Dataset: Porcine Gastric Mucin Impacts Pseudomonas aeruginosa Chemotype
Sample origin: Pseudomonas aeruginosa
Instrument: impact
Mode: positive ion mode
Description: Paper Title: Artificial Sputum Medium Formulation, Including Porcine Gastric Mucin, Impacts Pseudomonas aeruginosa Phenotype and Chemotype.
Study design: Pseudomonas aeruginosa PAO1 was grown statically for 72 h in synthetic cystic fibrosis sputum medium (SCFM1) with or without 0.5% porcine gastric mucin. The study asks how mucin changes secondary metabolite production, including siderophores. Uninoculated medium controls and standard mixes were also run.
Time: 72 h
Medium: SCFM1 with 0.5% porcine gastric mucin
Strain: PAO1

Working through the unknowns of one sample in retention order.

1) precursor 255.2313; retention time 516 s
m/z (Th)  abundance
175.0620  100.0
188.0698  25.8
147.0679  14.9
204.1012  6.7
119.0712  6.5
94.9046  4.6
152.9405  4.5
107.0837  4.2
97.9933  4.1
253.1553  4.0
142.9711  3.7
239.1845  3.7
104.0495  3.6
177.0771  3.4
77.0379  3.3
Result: Tentative composition C16H31O2+. A better scan would help confirm this. Some main peaks are unassigned, so the spectrum may be mixed.

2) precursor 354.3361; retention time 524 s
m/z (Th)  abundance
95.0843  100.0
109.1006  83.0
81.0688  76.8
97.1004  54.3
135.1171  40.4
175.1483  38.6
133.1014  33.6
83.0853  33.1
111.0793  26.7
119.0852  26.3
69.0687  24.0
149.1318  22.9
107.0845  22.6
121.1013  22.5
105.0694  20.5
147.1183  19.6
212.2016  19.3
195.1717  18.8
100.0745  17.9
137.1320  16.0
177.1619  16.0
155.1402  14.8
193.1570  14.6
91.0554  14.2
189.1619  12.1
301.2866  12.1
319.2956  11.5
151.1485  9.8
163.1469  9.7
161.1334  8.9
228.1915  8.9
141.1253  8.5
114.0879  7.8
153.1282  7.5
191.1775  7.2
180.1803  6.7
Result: Ion C22H44NO2+, likely [M+H]+ of C22H43NO2; structure open. A better scan would help confirm this. Confidence 0.71.
Possible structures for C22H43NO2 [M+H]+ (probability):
0.16 2-aminobutyl (Z)-octadec-9-enoate, CCCCCCCCC=CCCCCCCCC(=O)OCC(N)CC
0.84 not listed
Assigned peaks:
301.2866 C22H37+
193.1570 C13H21O+
175.1483 C13H19+
163.1469 C12H19+
151.1485 C11H19+
149.1318 C11H17+
137.1320 C10H17+
135.1171 C10H15+
133.1014 C10H13+
121.1013 C9H13+
119.0852 C9H11+
111.0793 C7H11O+
109.1006 C8H13+
107.0845 C8H11+
105.0694 C8H9+
100.0745 C5H10NO+
97.1004 C7H13+
95.0843 C7H11+
83.0853 C6H11+
81.0688 C6H9+
69.0687 C5H9+

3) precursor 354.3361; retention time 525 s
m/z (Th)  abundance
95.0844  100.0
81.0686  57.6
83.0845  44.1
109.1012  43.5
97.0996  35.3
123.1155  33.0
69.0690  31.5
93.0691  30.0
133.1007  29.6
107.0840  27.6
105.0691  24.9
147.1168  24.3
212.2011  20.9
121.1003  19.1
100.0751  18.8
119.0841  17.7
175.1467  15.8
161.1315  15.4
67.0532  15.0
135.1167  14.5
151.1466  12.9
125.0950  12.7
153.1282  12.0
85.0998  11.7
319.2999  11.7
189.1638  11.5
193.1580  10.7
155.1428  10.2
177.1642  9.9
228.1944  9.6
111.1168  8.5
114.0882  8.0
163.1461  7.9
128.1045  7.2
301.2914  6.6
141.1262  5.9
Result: Ion C22H44NO2+, likely [M+H]+ of C22H43NO2; structure open. Confidence 0.73.
Assigned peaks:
319.2999 C22H39O+
228.1944 C13H26NO2+
212.2011 C13H26NO+
193.1580 C13H21O+
189.1638 C14H21+
177.1642 C13H21+
175.1467 C13H19+
161.1315 C12H17+
155.1428 C10H19O+
147.1168 C11H15+
141.1262 C9H17O+
135.1167 C10H15+
133.1007 C10H13+
125.0950 C8H13O+
123.1155 C9H15+
121.1003 C9H13+
111.1168 C8H15+
109.1012 C8H13+
105.0691 C8H9+
100.0751 C5H10NO+
95.0844 C7H11+
93.0691 C7H9+
83.0845 C6H11+
69.0690 C5H9+
67.0532 C5H7+

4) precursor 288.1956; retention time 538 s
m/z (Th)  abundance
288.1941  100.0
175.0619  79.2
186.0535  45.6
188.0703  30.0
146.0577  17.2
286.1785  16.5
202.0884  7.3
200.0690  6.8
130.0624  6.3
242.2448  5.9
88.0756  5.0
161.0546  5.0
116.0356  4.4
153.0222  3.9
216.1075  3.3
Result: Tentative composition C18H26NO2+. Class: Quinolines and derivatives. A better scan would help confirm this. Confidence 0.89.
Assigned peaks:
288.1941 C18H26NO2+ (precursor)
188.0703 C11H10NO2+
175.0619 C10H9NO2+•
88.0756 C4H10NO+

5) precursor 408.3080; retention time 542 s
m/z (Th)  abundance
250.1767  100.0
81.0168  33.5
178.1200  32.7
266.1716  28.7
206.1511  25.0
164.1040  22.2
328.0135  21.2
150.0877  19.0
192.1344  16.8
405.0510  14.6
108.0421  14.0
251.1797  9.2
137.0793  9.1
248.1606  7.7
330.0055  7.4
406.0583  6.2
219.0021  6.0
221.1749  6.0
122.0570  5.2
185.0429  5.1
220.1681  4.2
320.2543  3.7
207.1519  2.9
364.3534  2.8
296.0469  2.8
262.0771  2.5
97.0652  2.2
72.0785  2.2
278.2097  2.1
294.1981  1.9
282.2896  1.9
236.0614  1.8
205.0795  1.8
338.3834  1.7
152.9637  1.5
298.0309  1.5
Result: Ion C22H43NNaO4+, likely [M+Na]+ of C22H43NO4; structure open. A better scan would help confirm this. Confidence 0.71.
Assigned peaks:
266.1716 C13H25NNaO3+
250.1767 C13H25NNaO2+
248.1606 C13H23NNaO2+
221.1749 C11H25O4+
220.1681 C14H22NO+
206.1511 C11H21NNaO+
192.1344 C10H19NNaO+
178.1200 C9H17NNaO+
164.1040 C8H15NNaO+
150.0877 C7H13NNaO+
122.0570 C5H9NNaO+
108.0421 C4H7NNaO+

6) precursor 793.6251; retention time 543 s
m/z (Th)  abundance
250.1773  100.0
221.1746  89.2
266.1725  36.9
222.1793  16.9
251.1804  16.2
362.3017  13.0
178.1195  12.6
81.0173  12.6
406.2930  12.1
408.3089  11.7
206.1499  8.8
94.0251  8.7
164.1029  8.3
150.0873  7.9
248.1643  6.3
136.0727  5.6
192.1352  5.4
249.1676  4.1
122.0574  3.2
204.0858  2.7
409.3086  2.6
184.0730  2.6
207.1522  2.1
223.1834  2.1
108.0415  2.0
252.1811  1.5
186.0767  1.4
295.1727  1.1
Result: Tentative composition C44H86N2NaO8+. Another ion of the same compound would help confirm this. Confidence 0.69.
Assigned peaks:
362.3017 C21H41NNaO2+
266.1725 C13H25NNaO3+
250.1773 C13H25NNaO2+
249.1676 C12H25O5+
248.1643 C15H22NO2+
221.1746 C11H25O4+
206.1499 C11H21NNaO+
192.1352 C10H19NNaO+
178.1195 C9H17NNaO+
136.0727 C6H11NNaO+
94.0251 C3H5NNaO+
81.0173 CH5O4+

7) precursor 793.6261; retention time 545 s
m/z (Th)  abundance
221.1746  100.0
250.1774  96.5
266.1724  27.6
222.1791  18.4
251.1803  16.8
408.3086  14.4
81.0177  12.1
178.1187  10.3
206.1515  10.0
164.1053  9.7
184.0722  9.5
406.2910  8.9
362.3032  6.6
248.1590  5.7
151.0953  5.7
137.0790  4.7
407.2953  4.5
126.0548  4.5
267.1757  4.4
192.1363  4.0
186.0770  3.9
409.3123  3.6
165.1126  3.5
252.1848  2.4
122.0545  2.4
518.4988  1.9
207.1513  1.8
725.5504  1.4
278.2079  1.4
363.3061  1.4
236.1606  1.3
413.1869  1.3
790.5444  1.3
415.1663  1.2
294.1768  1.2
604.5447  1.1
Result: Tentative composition C44H86N2NaO8+. Another ion of the same compound would help confirm this. Confidence 0.64.
Assigned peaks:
407.2953 C28H39O2+
406.2910 C22H41NNaO4+
266.1724 C13H25NNaO3+
250.1774 C13H25NNaO2+
221.1746 C11H25O4+
206.1515 C11H21NNaO+
178.1187 C9H17NNaO+
151.0953 C6H15O4+
126.0548 C6H8NO2+
81.0177 CH5O4+

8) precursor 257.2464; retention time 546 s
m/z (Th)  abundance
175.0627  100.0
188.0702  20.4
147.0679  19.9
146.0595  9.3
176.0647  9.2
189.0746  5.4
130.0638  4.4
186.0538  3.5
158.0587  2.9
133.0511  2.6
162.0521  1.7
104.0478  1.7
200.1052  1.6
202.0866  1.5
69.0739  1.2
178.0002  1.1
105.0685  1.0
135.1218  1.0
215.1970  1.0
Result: Tentative composition C16H33O2+. A better scan would help confirm this. Some main peaks are unassigned, so the spectrum may be mixed.

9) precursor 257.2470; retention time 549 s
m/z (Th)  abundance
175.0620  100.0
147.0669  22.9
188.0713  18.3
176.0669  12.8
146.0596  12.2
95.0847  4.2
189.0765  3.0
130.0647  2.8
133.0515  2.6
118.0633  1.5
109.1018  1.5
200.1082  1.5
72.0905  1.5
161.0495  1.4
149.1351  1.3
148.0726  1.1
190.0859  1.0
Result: Ion C16H33O2+, likely [M+H]+ of C16H32O2; structure open. Some main peaks are unassigned, so the spectrum may be mixed.

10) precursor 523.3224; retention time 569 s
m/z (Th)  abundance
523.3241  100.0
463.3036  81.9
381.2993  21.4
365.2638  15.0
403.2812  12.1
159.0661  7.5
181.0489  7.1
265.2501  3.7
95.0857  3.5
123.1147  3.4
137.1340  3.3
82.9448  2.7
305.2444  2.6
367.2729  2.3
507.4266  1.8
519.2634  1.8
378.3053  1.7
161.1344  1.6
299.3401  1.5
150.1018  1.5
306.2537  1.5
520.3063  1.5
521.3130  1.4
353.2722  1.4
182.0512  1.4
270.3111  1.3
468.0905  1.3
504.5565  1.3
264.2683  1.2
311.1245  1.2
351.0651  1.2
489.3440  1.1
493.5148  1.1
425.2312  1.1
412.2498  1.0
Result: Ion C27H48NaO8+, likely [M+Na]+ of C27H48O8; structure open. Confidence 0.98.
Possible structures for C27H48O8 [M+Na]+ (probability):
0.30 2,3-diacetyloxypropyl 12-acetyloxyoctadecanoate, CCCCCCC(CCCCCCCCCCC(=O)OCC(COC(C)=O)OC(C)=O)OC(C)=O
0.13 1,3-diacetyloxypropan-2-yl 12-acetyloxyoctadecanoate, CCCCCCC(CCCCCCCCCCC(=O)OC(COC(C)=O)COC(C)=O)OC(C)=O
0.10 CCCCCCCC(CCCCCCCCCC(=O)OCC(COC(C)=O)OC(C)=O)OC(C)=O
0.05 2,3-diacetyloxypropyl 10-acetyloxyoctadecanoate, CCCCCCCCC(CCCCCCCCC(=O)OCC(COC(C)=O)OC(C)=O)OC(C)=O
0.04 2,3-diacetyloxypropyl 3-acetyloxyoctadecanoate, CCCCCCCCCCCCCCCC(CC(=O)OCC(COC(C)=O)OC(C)=O)OC(C)=O
0.38 not listed
Assigned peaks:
523.3241 C27H48NaO8+ (precursor)
381.2993 C23H41O4+
365.2638 C20H38NaO4+
265.2501 C16H34NaO+
181.0489 C9H9O4+
95.0857 C7H11+

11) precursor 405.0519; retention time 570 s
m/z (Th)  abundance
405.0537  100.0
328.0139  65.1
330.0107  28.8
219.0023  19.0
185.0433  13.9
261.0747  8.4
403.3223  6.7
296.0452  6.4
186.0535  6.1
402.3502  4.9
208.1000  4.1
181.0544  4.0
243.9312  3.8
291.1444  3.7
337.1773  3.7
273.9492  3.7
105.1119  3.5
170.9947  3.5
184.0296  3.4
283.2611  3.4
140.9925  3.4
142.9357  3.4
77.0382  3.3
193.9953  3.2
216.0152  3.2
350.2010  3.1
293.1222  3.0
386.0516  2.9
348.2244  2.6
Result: Ion C24H18ClS2+, likely [M]+ of C24H18ClS2; structure open. Confidence 0.84.
Possible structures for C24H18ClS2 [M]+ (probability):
0.18 Clc1ccc(Sc2ccc([S+](c3ccccc3)c3ccccc3)cc2)cc1 (in silico)
0.08 (4-chlorophenyl)-phenyl-(4-phenylsulfanylphenyl)sulfanium, Clc1ccc([S+](c2ccccc2)c2ccc(Sc3ccccc3)cc2)cc1
0.74 not listed
Assigned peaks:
405.0537 C24H18ClS2+ (precursor)
328.0139 C18H13ClS2+•
219.0023 C12H8ClS+
77.0382 C6H5+

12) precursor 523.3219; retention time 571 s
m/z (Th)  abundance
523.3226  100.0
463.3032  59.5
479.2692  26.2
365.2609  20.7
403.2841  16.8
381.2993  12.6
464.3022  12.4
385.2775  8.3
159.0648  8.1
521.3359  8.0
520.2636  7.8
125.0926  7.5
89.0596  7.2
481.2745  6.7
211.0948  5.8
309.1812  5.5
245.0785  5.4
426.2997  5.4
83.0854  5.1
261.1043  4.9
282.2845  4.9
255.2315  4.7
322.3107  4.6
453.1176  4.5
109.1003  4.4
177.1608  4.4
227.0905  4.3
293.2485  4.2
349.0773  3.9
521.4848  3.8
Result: Ion C27H48NaO8+, likely [M+Na]+ of C27H48O8; structure open. Confidence 0.76.
Possible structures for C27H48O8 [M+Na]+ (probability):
0.39 2,3-diacetyloxypropyl 12-acetyloxyoctadecanoate, CCCCCCC(CCCCCCCCCCC(=O)OCC(COC(C)=O)OC(C)=O)OC(C)=O
0.05 CCCCCCCC(CCCCCCCCCC(=O)OCC(COC(C)=O)OC(C)=O)OC(C)=O
0.56 not listed
Assigned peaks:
523.3226 C27H48NaO8+ (precursor)
403.2841 C25H39O4+
381.2993 C23H41O4+
255.2315 C16H31O2+
227.0905 C11H15O5+
211.0948 C11H15O4+
159.0648 C7H11O4+
125.0926 C6H14NaO+
109.1003 C8H13+
83.0854 C6H11+

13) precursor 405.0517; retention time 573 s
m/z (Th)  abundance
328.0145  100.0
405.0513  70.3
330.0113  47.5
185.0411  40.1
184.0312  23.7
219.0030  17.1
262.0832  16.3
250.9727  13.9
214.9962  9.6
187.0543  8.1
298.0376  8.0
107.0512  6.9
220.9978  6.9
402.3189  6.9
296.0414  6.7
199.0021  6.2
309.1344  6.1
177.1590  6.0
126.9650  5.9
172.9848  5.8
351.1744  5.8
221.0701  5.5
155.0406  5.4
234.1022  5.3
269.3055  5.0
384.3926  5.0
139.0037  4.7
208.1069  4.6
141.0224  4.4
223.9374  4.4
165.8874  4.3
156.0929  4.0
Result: Ion C24H18ClS2+, likely [M]+ of C24H18ClS2; structure open. Confidence 0.84.
Possible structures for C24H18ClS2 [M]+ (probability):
0.18 Clc1ccc(Sc2ccc([S+](c3ccccc3)c3ccccc3)cc2)cc1 (in silico)
0.08 (4-chlorophenyl)-phenyl-(4-phenylsulfanylphenyl)sulfanium, Clc1ccc([S+](c2ccccc2)c2ccc(Sc3ccccc3)cc2)cc1
0.74 not listed
Assigned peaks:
405.0513 C24H18ClS2+ (precursor)
328.0145 C18H13ClS2+•
219.0030 C12H8ClS+
185.0411 C12H9S+

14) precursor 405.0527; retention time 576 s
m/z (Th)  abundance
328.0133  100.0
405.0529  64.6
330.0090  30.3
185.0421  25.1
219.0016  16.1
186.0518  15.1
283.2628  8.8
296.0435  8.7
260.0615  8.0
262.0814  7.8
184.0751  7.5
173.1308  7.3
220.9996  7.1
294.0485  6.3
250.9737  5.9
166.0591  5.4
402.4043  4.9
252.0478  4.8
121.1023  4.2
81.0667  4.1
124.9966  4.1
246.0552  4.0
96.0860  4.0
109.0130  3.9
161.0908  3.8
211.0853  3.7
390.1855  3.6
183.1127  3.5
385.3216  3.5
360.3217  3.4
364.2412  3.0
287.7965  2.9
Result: Ion C24H18ClS2+, likely [M]+ of C24H18ClS2; structure open. Confidence 0.84.
Possible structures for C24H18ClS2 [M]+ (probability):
0.18 Clc1ccc(Sc2ccc([S+](c3ccccc3)c3ccccc3)cc2)cc1 (in silico)
0.08 (4-chlorophenyl)-phenyl-(4-phenylsulfanylphenyl)sulfanium, Clc1ccc([S+](c2ccccc2)c2ccc(Sc3ccccc3)cc2)cc1
0.74 not listed
Assigned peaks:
405.0529 C24H18ClS2+ (precursor)
328.0133 C18H13ClS2+•
250.9737 C12H8ClS2+
219.0016 C12H8ClS+
185.0421 C12H9S+

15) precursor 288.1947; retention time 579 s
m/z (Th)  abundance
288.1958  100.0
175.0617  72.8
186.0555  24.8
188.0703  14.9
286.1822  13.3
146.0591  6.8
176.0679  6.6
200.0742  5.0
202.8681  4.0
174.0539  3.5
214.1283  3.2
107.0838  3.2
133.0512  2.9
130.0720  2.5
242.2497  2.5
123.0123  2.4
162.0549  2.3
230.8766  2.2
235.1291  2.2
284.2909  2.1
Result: The ion is C18H26NO2+. Class: Quinolines and derivatives. A better scan would help confirm this. Confidence 0.98.
Assigned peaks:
288.1958 C18H26NO2+ (precursor)
188.0703 C11H10NO2+
175.0617 C10H9NO2+•
174.0539 C10H8NO2+
146.0591 C9H8NO+
